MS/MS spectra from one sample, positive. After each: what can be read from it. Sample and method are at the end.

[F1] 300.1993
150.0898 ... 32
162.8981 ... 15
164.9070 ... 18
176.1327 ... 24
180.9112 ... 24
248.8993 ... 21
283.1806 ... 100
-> Ion formula probably C12H30NO7+. This scan alone may not settle the call. Some main peaks are unassigned, so the spectrum may be mixed. Observed at 581 s.

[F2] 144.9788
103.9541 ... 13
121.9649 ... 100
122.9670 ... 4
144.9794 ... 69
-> Reads as inorganic or metal-containing ion. This scan alone may not settle the call. Estimated probability 0.67. Observed at 597 s.

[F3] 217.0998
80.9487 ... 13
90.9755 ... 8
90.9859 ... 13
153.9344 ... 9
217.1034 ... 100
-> Reads as inorganic or metal-containing ion. This scan alone may not settle the call. Estimated probability 0.77. Observed at 573 s.

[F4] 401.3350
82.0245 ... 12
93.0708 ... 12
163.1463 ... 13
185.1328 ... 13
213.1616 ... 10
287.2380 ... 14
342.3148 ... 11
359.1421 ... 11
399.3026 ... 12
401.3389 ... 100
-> By mass alone: 93.0708 C7H9+. No confident formula. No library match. Observed at 488 s.

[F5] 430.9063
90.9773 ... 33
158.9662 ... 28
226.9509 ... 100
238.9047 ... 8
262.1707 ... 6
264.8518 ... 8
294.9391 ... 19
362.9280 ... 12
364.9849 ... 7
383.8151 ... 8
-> Reads as inorganic or metal-containing ion. Estimated probability 0.80. Observed at 594 s.

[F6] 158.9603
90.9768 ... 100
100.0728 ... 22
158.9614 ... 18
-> Reads as inorganic or metal-containing ion. This scan alone may not settle the call. Estimated probability 0.72. Observed at 586 s.

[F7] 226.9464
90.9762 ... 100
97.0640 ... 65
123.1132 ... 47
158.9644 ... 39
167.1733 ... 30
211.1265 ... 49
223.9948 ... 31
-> Reads as inorganic or metal-containing ion. This scan alone may not settle the call. Estimated probability 0.78. Observed at 549 s.

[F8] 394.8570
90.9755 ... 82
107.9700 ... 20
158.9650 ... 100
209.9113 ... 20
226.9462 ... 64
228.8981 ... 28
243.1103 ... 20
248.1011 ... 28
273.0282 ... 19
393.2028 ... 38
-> Reads as inorganic or metal-containing ion. This scan alone may not settle the call. Estimated probability 0.78. Observed at 593 s.

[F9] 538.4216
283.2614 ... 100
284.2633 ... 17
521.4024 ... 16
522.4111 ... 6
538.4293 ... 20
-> Candidate ion formulas, none certain: C28H61NO6P+ 0.20. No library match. Observed at 456 s.

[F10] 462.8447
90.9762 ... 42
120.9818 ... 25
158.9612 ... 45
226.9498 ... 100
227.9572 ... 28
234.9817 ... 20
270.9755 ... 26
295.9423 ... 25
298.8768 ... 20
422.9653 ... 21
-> Reads as inorganic or metal-containing ion. This scan alone may not settle the call. Estimated probability 0.76. Observed at 592 s.

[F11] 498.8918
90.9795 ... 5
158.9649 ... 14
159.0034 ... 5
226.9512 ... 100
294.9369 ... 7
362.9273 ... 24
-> Reads as inorganic or metal-containing ion. Estimated probability 0.80. Observed at 596 s.

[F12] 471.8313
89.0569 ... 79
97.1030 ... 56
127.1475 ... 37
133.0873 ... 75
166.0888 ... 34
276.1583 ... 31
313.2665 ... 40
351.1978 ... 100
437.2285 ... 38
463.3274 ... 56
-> By mass alone: 127.1475 C9H19+, 97.1030 C7H13+. No confident formula. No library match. Observed at 465 s.

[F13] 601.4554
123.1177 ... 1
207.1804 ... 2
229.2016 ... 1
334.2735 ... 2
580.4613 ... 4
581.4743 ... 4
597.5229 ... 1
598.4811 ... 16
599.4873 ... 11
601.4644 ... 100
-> By mass alone: 123.1177 C9H15+. No confident formula. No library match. Observed at 509 s.

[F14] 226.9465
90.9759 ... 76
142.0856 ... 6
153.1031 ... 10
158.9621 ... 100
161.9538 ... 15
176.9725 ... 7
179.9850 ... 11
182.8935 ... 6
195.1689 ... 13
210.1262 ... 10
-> Reads as inorganic or metal-containing ion. This scan alone may not settle the call. Estimated probability 0.61. Observed at 590 s.

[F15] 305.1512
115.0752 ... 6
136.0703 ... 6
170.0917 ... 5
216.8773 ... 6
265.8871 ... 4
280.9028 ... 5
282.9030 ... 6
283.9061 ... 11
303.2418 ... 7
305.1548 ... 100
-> Ion formula probably C19H22NaO2+. This ion alone may not settle the call. Observed at 547 s.

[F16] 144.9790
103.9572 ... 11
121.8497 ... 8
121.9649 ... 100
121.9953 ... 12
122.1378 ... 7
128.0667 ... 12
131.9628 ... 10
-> Reads as inorganic or metal-containing ion. This scan alone may not settle the call. Estimated probability 0.78. Observed at 551 s.

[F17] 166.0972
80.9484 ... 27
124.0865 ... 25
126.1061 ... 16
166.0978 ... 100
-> Neutral losses: C2H2O to 124.0865. Ion formula C8H12N3O+; adduct and structure open. This scan alone may not settle the call. Observed at 584 s.

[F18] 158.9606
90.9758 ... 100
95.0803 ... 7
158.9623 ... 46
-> Reads as inorganic or metal-containing ion. This scan alone may not settle the call. Estimated probability 0.76. Observed at 555 s.

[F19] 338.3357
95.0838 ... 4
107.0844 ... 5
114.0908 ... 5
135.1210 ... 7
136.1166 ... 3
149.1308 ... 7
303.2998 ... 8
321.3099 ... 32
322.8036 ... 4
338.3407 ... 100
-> Neutral losses: NH3 to 321.3099, H2O + NH3 to 303.2998. No confident formula. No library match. Observed at 502 s.

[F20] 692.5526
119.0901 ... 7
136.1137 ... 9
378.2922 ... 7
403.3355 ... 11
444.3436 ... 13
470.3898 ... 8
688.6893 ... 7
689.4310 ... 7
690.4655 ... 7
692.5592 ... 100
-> By mass alone: 136.1137 C9H14N+. No confident formula. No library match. Observed at 579 s.

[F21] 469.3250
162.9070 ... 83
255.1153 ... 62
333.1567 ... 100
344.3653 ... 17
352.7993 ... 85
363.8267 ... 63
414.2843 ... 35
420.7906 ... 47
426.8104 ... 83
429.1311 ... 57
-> Ion formula probably C28H46NaO4+. This ion alone may not settle the call. Observed at 548 s.

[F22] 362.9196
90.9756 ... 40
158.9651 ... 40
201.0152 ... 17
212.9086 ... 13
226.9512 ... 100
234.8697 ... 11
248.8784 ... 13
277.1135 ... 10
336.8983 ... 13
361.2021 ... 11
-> Reads as inorganic or metal-containing ion. Estimated probability 0.80. Observed at 597 s.

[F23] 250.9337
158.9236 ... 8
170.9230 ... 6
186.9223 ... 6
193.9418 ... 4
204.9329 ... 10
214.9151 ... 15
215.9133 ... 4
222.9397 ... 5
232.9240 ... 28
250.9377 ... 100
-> Reads as inorganic or metal-containing ion. This scan alone may not settle the call. Estimated probability 0.76. Observed at 599 s.

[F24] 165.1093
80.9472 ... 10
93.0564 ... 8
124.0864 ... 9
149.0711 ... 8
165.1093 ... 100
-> Ion formula probably C6H14N4Na+. This scan alone may not settle the call. Observed at 591 s.

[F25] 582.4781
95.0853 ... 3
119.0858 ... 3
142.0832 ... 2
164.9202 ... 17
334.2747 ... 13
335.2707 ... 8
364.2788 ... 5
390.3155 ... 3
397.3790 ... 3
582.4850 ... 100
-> No confident formula. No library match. Observed at 576 s.

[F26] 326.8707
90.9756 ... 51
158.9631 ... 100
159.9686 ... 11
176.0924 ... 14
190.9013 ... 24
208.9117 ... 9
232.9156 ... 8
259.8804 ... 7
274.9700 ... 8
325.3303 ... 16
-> Reads as inorganic or metal-containing ion. This scan alone may not settle the call. Estimated probability 0.51. Observed at 591 s.

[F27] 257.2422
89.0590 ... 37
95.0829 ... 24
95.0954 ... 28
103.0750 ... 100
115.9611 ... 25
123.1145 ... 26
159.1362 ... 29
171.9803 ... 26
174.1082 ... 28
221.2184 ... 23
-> No confident formula. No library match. Observed at 456 s.

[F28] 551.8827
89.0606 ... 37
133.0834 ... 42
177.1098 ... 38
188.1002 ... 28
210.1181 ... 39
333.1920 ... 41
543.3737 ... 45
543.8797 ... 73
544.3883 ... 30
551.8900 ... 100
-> By mass alone: 89.0606 C4H9O2+. Possible markers: 89.0606 (polyethylene glycol unit). No confident formula. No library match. Observed at 497 s.

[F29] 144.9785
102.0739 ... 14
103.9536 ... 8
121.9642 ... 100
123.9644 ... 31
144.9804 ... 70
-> Reads as inorganic or metal-containing ion. Estimated probability 0.80. Observed at 519 s.

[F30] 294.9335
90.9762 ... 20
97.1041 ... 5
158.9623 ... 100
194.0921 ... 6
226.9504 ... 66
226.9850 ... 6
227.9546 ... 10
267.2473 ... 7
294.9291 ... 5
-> Reads as inorganic or metal-containing ion. Estimated probability 0.80. Observed at 594 s.

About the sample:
Organism: Homo sapiens
Instrument: maXis
Material: facial skin swab
Extract: ethanol-water 1:1
Method: C18 reverse phase, ESI positive, maXis
Clinical group: healthy
Dataset: Shiseido skin samples
